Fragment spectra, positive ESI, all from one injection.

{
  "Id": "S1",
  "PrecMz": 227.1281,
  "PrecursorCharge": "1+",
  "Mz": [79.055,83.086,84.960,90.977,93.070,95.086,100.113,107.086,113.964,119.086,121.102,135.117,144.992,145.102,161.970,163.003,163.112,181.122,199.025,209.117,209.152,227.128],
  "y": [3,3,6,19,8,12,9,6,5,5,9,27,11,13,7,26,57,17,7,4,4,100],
  "ann": ["C6H7+","C6H11+","","","C7H9+","C7H11+","","C8H11+","","C9H11+","C9H13+","C10H15+","","C11H13+","","","C11H15O+","C11H17O2+","","C12H17O3+","","precursor"]
}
Likely formula C12H18O4 ([M+H]+, ion C12H19O4+). (p = 0.77). RT 15.0 min.

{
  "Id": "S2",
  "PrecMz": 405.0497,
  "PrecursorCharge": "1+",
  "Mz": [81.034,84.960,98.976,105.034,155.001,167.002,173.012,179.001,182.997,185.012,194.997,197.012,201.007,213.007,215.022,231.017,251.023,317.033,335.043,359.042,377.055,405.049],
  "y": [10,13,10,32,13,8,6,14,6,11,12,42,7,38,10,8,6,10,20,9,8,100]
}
Mass differences fit CO to 377.055. RT 15.0 min.

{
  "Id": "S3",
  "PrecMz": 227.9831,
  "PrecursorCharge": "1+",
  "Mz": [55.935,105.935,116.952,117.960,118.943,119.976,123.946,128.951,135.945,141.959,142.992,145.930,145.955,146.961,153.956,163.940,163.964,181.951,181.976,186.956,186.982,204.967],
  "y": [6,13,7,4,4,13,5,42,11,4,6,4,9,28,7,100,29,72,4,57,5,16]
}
Reads as inorganic or metal-containing ion. (p = 0.80). RT 15.1 min.

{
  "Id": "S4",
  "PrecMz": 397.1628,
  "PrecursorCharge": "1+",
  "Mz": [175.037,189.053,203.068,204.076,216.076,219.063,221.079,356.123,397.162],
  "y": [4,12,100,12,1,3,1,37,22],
  "ann": ["","C9H10NaO3+","C10H12NaO3+","C10H13NaO3+•","","","","C18H21NaO6+•","precursor"]
}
Ion formula probably C21H26NaO6+. (p = 0.86). RT 15.2 min.

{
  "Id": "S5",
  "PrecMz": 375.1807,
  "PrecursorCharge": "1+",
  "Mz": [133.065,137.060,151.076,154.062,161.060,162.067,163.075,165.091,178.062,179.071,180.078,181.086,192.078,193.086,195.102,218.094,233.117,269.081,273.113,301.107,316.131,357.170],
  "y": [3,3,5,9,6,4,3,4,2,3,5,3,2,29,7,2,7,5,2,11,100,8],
  "ann": ["","","C9H11O2+","","C10H9O2+","","","C10H13O2+","","","","","","C11H13O3+","C11H15O3+","","C14H17O3+","","","C17H17O5+","C18H20O5+•","C21H25O5+"]
}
[M+H]+ of C21H26O6; probably C=CCc1cc(OC)c(OC(C)C(O)c2ccc(O)c(OC)c2)c(OC)c1 or a near isomer. (p = 0.77). RT 15.3 min.
Ranked candidates for C21H26O6 [M+H]+: C=CCc1cc(OC)c(OC(C)C(O)c2ccc(O)c(OC)c2)c(OC)c1, p=48% | C=CCc1cc(OC)c(Oc2cc(C(O)C(C)O)ccc2OC)c(OC)c1, p=8% | not listed, p=44%

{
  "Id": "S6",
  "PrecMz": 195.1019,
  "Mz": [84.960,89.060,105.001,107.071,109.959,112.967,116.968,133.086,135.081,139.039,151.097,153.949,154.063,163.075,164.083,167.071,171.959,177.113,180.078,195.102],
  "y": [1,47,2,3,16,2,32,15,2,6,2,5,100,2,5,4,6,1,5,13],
  "ann": ["","","","","","","","","","C7H7O3+","","","C8H10O3+•","","","","","","","precursor"]
}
Tentatively Methoxyeugenol, C=CCc1cc(OC)c(O)c(OC)c1 or a related isomer (C11H14O3, [M+H]+). (p = 0.62). RT 15.3 min.
Ranked candidates for C11H14O3 [M+H]+: Methoxyeugenol, C=CCc1cc(OC)c(O)c(OC)c1, p=19% | 2,5-Dimethoxy-4-(2-propenyl)phenol, C=CCc1cc(OC)c(O)cc1OC, p=11% | C=CCc1cc(O)c(OC)c(OC)c1, p=5% | not listed, p=65%

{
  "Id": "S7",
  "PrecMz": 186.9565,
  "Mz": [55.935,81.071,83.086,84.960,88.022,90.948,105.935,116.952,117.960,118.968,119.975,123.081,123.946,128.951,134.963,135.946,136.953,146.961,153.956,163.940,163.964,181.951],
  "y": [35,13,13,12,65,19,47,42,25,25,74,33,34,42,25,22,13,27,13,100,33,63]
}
Reads as inorganic or metal-containing ion. (p = 0.80). RT 15.3 min.

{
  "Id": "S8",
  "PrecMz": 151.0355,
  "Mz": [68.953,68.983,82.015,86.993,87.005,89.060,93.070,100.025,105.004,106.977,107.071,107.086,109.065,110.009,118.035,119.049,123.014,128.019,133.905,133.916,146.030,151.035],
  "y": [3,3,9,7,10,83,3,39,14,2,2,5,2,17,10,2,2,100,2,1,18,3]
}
Probably not a sample metabolite as such: magnesium adduct ion, MgC5H7N2O2+. (p = 0.60). RT 15.4 min.

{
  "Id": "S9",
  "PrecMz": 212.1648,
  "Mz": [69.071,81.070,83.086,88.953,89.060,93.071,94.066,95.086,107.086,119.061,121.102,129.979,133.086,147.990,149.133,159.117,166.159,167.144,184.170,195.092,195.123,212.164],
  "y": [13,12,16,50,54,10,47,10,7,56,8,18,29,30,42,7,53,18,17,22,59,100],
  "ann": ["C5H9+","C6H9+","C6H11+","","","C7H9+","C6H8N+","C7H11+","C8H11+","","C9H13+","","","","C11H17+","C12H15+","C11H20N+","C11H19O+","C11H22NO+","","","precursor"]
}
Ion formula C12H22NO2+; adduct and structure open. (p = 0.99). RT 15.5 min.

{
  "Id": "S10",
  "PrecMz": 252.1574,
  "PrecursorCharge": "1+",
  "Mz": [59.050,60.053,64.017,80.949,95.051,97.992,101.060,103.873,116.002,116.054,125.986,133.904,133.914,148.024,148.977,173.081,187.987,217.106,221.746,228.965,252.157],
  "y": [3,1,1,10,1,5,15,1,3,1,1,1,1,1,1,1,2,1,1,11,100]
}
Ion formula C12H23NNaO3+; adduct and structure open. Another ion of the same compound would help confirm this. RT 15.5 min.

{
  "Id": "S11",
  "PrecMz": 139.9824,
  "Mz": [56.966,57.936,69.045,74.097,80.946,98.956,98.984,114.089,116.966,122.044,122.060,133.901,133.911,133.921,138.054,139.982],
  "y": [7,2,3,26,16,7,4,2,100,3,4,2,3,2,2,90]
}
Reads as inorganic or metal-containing ion. (p = 0.80). RT 15.6 min.

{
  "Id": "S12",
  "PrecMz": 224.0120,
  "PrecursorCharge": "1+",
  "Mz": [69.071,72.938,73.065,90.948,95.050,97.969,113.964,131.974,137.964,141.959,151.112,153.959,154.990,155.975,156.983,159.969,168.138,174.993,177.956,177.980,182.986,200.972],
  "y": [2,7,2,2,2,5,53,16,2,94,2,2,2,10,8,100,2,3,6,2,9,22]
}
Reads as inorganic or metal-containing ion. (p = 0.80). RT 15.7 min.

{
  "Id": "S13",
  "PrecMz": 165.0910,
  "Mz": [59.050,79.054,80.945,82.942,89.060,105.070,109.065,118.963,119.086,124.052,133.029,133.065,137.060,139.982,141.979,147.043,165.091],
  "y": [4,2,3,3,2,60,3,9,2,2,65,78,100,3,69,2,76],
  "ann": ["","","","","","C8H9+","","","","","","C9H9O+","C8H9O2+","","","","precursor"]
}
[M+H]+ of C10H12O2; probably Isoeugenol, CC=Cc1ccc(O)c(OC)c1 or a near isomer. Likely class: Phenols. (p = 0.71). RT 15.9 min.
Ranked candidates: Isoeugenol, CC=Cc1ccc(O)c(OC)c1 as [M+H]+, p=17% | 4-(1-hydroxypropyl)-2-methoxyphenol, CCC(O)c1ccc(O)c(OC)c1 as [M+H-H2O]+, p=9% | 4-[(2S)-2-hydroxypropyl]-2-methoxyphenol, COc1cc(CC(C)O)ccc1O as [M+H-H2O]+, p=5% | 2-methoxy-5-[(E)-prop-1-enyl]phenol, CC=Cc1ccc(OC)c(O)c1 as [M+H]+, p=3% | not listed, p=66%

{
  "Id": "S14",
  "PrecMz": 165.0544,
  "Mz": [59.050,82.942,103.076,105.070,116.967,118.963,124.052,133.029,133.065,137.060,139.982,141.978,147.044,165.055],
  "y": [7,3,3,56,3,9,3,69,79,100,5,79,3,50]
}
Mass differences fit CO to 137.060, CH4O to 133.029. Low-mass fragments fit 105.070 C8H9+. RT 15.9 min.

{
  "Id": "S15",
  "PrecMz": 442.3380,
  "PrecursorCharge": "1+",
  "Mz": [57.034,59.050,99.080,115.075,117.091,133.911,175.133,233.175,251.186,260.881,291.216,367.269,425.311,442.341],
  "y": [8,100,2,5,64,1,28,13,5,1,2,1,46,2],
  "ann": ["C3H5O+","C3H7O+","","C6H11O2+","C6H13O2+","","C9H19O3+","C12H25O4+","C12H27O5+","","","","C21H45O8+","precursor"]
}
Likely PPG (7), CC(O)COC(C)COC(C)COC(C)COC(C)COC(C)COC(C)CO (C21H44O8, [M+NH4]+). (p = 0.86). RT 16.3 min.
Ranked candidates for C21H44O8 [M+NH4]+: PPG (7), CC(O)COC(C)COC(C)COC(C)COC(C)COC(C)COC(C)CO, p=86% | CC(O)COCC(C)OCC(C)OCC(C)OCC(C)OCC(C)OCC(C)O, p=3% | not listed, p=11%

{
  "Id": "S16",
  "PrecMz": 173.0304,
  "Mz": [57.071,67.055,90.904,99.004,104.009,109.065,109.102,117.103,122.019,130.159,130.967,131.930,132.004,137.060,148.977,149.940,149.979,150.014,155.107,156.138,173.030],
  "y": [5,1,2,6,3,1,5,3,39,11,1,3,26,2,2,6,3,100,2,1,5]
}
Not annotated. RT 16.4 min.

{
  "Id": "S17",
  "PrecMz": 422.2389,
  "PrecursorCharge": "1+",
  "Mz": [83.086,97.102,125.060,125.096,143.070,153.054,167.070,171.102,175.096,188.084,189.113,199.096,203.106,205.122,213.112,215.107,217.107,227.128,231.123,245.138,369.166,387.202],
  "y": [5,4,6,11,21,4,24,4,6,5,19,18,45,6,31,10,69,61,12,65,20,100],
  "ann": ["C6H11+","C7H13+","C7H9O2+","C8H13O+","C7H11O3+","C8H9O3+","C9H11O3+","C9H15O3+","C8H15O4+","","C9H17O4+","","C13H15O2+","C13H17O2+","C11H17O4+","C14H15O2+","C10H17O5+","C12H19O4+","C11H19O5+","C12H21O5+","","C19H31O8+"]
}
Ion formula probably C19H36NO9+. RT 16.4 min.

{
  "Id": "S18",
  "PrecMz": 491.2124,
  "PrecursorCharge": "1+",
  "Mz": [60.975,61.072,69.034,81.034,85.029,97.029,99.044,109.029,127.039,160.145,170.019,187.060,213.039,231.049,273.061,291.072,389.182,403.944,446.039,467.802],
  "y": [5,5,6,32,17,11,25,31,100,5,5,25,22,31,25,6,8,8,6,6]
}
Low-mass fragments fit 160.145 C7H18N3O+, 127.039 C6H7O3+, 109.029 C6H5O2+, 99.044 C5H7O2+, 97.029 C5H5O2+, 85.029 C4H5O2+. RT 16.6 min.

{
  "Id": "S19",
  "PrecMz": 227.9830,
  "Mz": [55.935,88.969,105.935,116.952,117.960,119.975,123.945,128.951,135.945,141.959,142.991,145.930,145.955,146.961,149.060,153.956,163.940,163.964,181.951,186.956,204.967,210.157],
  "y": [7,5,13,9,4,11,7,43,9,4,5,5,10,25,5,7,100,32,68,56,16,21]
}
Reads as inorganic or metal-containing ion. (p = 0.80). RT 16.7 min.

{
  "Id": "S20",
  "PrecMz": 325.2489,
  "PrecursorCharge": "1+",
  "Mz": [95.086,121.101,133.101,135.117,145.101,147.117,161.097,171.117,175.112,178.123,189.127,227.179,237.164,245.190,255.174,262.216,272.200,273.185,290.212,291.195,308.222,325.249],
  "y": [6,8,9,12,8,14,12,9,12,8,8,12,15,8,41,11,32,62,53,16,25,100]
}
Ion formula probably C18H33N2O3+. The call may need more than this one scan. RT 16.7 min.

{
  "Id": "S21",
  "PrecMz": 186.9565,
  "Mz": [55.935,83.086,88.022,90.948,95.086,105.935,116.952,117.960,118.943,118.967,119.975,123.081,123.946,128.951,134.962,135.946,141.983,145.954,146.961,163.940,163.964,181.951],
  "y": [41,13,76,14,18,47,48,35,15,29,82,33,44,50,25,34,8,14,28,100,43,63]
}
Reads as inorganic or metal-containing ion. (p = 0.80). RT 16.7 min.

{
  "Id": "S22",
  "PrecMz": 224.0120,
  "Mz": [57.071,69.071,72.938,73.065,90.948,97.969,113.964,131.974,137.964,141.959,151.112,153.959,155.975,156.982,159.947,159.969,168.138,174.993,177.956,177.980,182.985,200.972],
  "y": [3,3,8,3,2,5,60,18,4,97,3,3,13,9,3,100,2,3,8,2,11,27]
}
Reads as inorganic or metal-containing ion. (p = 0.80). RT 16.8 min.

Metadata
Organism: Piper nigrum
Acquired on: Q Exactive
Study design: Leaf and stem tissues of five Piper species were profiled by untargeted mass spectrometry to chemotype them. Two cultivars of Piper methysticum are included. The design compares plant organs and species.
Material: leaf
Title: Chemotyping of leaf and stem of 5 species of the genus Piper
